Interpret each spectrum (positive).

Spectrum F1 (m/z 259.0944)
(259.094,1000)[C13H16NaO4+ (precursor)] (111.044,413)[C6H7O2+] (149.096,345)[C10H13O+] (195.102,276)[C11H15O3+ loss of C2HNaO] (121.101,99)[C9H13+] (227.128,60) (131.086,59)[C10H11+] (177.091,56)[C11H13O2+ loss of C2H3NaO2] (181.123,51) (107.086,49)[C8H11+] (93.070,28)[C7H9+] (173.133,27) (95.086,26)[C7H11+] (213.127,23) (81.070,23)[C6H9+] (199.112,22) (79.054,21)[C6H7+] (171.118,20) (241.122,18) (115.076,18)[C6H11O2+] (157.101,18)[C12H13+] (105.070,17)[C8H9+].
ID: Ion C13H16NaO4+, likely [M+Na]+ of C13H16O4; structure open. A better scan would help confirm this. RT 7.8 min.

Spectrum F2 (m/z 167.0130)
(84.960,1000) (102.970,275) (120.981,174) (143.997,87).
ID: Reads as inorganic or metal-containing ion. RT 7.8 min.

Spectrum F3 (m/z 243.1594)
(243.159,1000)[C13H23O4+ (precursor)] (161.133,944)[C12H17+ loss of CH6O4] (179.143,493)[C12H19O+ loss of CH2O2 + H2O] (95.086,341)[C7H11+] (189.128,310)[C13H17O+ loss of 3 H2O] (119.086,231)[C9H11+] (81.070,227)[C6H9+] (171.117,220)[C13H15+ loss of H8O4] (133.101,197)[C10H13+] (137.133,164)[C10H17+] (123.081,161)[C8H11O+] (105.070,143)[C8H9+] (207.138,140)[C13H19O2+ loss of 2 H2O] (147.117,126)[C11H15+ loss of C2H8O4] (135.117,109)[C10H15+] (121.101,106)[C9H13+] (93.070,101)[C7H9+] (83.086,96)[C6H11+] (225.148,96)[C13H21O3+ loss of H2O] (97.065,95)[C6H9O+] (91.054,86)[C7H7+] (107.086,81)[C8H11+].
ID: Ion C13H23O4+, likely [M+H]+ of C13H22O4; structure open. Likely class: Fatty Acyls. RT 7.9 min.

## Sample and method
Source given for the study: environmental samples
Mass spectrometer: Q Exactive
Study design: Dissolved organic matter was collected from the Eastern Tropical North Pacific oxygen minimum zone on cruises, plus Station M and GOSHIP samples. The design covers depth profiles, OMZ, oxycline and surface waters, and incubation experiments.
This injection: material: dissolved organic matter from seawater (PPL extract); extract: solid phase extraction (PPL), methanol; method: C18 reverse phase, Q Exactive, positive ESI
Title: Lab ETNP 2017 and 2018
Tags: DOM, marine metabolomes
